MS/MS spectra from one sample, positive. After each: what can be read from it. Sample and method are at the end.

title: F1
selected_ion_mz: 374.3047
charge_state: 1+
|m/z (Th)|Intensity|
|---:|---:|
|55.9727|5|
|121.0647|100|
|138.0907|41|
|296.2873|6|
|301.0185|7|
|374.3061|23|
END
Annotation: Tentatively the lipid FA 16:1 amide of tyramine (C24H39NO2, [M+H]+). tR 7.4 min.
Peak formulas, by exact mass: 121.0647 C8H9O+; 138.0907 C8H12NO+; 374.3061 precursor

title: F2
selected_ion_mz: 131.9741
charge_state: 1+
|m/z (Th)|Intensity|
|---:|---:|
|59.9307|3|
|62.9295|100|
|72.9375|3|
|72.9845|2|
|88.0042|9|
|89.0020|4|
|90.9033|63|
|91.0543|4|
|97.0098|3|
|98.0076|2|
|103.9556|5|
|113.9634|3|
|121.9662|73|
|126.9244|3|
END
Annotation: Reads as inorganic or metal-containing ion. tR 7.7 min.

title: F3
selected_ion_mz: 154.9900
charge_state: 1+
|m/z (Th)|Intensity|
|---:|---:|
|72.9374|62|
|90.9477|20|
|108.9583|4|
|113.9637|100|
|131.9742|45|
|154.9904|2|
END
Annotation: Reads as inorganic or metal-containing ion. tR 7.6 min.

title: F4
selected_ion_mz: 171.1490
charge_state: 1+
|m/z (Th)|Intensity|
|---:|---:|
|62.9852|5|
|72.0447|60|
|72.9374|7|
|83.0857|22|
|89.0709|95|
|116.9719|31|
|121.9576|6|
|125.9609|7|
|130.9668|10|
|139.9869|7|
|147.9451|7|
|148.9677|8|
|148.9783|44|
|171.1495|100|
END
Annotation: [M+H]+ of C9H18N2O; best candidate, uncertain: 3-Cyclohexyl-1,1-dimethylurea, CN(C)C(=O)NC1CCCCC1. tR 7.8 min.
Candidates for C9H18N2O [M+H]+, with the chance of each: 3-Cyclohexyl-1,1-dimethylurea, CN(C)C(=O)NC1CCCCC1: 0.57; not listed: 0.43
Peak formulas, by exact mass: 72.0447 C3H6NO+ loss of C6H13N; 83.0857 C6H11+ loss of C3H8N2O; 89.0709 C3H9N2O+ loss of C6H10; 171.1495 precursor

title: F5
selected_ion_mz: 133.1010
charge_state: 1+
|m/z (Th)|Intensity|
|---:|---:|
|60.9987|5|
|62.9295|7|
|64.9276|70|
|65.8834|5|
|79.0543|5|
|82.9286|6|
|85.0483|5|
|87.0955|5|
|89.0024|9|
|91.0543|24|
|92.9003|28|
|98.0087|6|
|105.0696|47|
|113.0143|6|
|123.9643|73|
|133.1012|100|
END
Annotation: The ion is C10H13+. tR 7.6 min.

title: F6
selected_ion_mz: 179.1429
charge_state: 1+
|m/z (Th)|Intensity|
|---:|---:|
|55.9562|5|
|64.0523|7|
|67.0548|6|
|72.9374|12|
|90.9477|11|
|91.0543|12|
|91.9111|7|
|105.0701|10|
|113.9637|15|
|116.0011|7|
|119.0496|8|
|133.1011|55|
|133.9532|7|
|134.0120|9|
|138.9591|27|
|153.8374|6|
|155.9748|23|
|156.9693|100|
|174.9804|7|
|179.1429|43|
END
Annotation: Reads as inorganic or metal-containing ion. tR 7.5 min.

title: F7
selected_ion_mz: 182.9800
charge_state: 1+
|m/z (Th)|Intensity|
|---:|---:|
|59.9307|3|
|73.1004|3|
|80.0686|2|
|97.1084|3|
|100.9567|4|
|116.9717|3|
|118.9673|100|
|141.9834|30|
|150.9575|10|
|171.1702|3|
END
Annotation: Reads as inorganic or metal-containing ion. tR 7.9 min.

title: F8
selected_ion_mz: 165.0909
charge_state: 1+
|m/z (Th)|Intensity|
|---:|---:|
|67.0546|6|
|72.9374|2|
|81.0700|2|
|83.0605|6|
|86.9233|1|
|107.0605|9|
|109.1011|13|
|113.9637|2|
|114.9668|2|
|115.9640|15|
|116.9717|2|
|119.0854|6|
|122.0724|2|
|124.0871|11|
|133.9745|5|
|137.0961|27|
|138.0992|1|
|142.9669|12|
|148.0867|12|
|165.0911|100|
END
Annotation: [M+H]+ of C10H12O2; best candidate, uncertain: Duroquinone, CC1=C(C)C(=O)C(C)=C(C)C1=O. tR 7.8 min.

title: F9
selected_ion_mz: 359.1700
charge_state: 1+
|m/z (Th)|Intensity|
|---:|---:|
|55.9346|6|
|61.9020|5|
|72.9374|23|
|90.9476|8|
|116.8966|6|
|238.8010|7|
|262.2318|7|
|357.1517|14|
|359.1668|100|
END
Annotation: Likely iron adduct ion: FeC17H35O2S+. This scan alone may not settle the call. tR 7.8 min.

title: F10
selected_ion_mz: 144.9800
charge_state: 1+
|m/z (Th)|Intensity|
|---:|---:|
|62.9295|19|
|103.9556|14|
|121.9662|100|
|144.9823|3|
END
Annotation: Reads as inorganic or metal-containing ion. This scan alone may not settle the call. tR 7.7 min.

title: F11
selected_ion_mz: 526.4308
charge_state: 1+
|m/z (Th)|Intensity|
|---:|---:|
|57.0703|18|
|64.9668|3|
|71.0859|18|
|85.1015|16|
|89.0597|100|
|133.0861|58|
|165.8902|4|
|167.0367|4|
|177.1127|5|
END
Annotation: [M+NH4]+ of C27H56O8; a weak lead is CCCCCCCCCCCCCOCCOCCOCCOCCOCCOCCOCCO or something close to it. Class: Organooxygen compounds. tR 7.5 min.
Candidates for C27H56O8 [M+NH4]+, with the chance of each: CCCCCCCCCCCCCOCCOCCOCCOCCOCCOCCOCCO: 0.70; CC(C)CCCCCCCCCCOCCOCCOCCOCCOCCOCCOCCO: 0.04; not listed: 0.26
Peak formulas, by exact mass: 57.0703 C4H9+; 71.0859 C5H11+; 85.1015 C6H13+

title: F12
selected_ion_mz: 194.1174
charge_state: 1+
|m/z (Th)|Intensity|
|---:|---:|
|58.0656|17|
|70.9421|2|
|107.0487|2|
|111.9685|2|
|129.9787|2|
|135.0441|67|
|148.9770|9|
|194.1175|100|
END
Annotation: [M]+ of C11H16NO2; best candidate, uncertain: (4-carboxyphenyl)methyl-trimethylazanium, C[N+](C)(C)Cc1ccc(C(=O)O)cc1. tR 7.6 min.
Candidates for C11H16NO2 [M]+, with the chance of each: (4-carboxyphenyl)methyl-trimethylazanium, C[N+](C)(C)Cc1ccc(C(=O)O)cc1: 0.58; (3-carboxyphenyl)methyl-trimethylazanium, C[N+](C)(C)Cc1cccc(C(=O)O)c1: 0.06; not listed: 0.36
Peak formulas, by exact mass: 58.0656 C3H8N+; 135.0441 C8H7O2+ loss of C3H9N; 194.1175 precursor

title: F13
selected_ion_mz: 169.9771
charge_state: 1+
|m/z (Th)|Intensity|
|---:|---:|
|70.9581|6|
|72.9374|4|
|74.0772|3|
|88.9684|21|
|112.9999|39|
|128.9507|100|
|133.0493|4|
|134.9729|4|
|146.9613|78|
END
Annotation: Reads as inorganic or metal-containing ion. tR 7.6 min.

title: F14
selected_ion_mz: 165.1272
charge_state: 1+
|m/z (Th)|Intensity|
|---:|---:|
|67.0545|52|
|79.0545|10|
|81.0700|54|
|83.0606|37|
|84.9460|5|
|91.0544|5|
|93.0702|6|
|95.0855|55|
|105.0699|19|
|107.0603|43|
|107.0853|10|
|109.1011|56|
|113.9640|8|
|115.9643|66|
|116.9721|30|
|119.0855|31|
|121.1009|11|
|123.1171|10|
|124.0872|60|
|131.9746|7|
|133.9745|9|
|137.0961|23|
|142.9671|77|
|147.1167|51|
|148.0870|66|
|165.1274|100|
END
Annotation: Ion formula probably C11H17O+. tR 7.9 min.

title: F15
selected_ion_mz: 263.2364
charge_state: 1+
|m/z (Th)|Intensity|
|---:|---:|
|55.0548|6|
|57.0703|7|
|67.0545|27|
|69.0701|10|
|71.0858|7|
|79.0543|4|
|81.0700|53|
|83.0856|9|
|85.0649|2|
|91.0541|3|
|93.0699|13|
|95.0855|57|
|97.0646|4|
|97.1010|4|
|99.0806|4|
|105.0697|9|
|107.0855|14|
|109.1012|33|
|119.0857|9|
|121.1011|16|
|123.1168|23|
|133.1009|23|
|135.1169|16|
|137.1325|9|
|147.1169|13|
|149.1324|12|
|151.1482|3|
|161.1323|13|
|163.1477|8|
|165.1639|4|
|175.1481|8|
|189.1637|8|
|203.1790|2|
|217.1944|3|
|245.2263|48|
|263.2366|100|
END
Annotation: The ion is C18H31O+. Class: Fatty Acyls. tR 7.9 min.
Peak formulas, by exact mass: 55.0548 C4H7+; 57.0703 C4H9+; 67.0545 C5H7+; 69.0701 C5H9+; 71.0858 C5H11+; 79.0543 C6H7+; 81.0700 C6H9+; 83.0856 C6H11+; 85.0649 C5H9O+; 91.0541 C7H7+; 93.0699 C7H9+; 95.0855 C7H11+; 97.0646 C6H9O+; 97.1010 C7H13+; 99.0806 C6H11O+; 105.0697 C8H9+; 107.0855 C8H11+; 109.1012 C8H13+; 119.0857 C9H11+; 121.1011 C9H13+; 123.1168 C9H15+; 133.1009 C10H13+; 135.1169 C10H15+; 137.1325 C10H17+; 147.1169 C11H15+; 149.1324 C11H17+; 151.1482 C11H19+; 161.1323 C12H17+; 163.1477 C12H19+; 165.1639 C12H21+ loss of C6H10O; 175.1481 C13H19+ loss of C5H12O; 189.1637 C14H21+ loss of C4H10O; 203.1790 C15H23+ loss of C3H8O; 217.1944 C16H25+ loss of C2H6O; 245.2263 C18H29+ loss of H2O; 263.2366 precursor

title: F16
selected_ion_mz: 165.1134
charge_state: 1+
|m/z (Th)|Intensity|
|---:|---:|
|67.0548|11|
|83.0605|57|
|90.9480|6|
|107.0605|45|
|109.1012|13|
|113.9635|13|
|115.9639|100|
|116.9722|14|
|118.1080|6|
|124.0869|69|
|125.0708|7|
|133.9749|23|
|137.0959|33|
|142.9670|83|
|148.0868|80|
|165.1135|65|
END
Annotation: Ion formula probably C8H13N4+. tR 7.7 min.

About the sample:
Source: Mus musculus
Instrument: Q Exactive
Method: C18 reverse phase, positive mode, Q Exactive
Social defeat: SHC
Setting: chronic disruption of rhythms
Strain: C57BL/6N
Latitude and longitude as deposited: 40.10 N, 107.25 W
Material: feces
Time: day 48
Treatment: vehicle (borate-buffered saline)
Data set: ONR Primary - Stool
Accession: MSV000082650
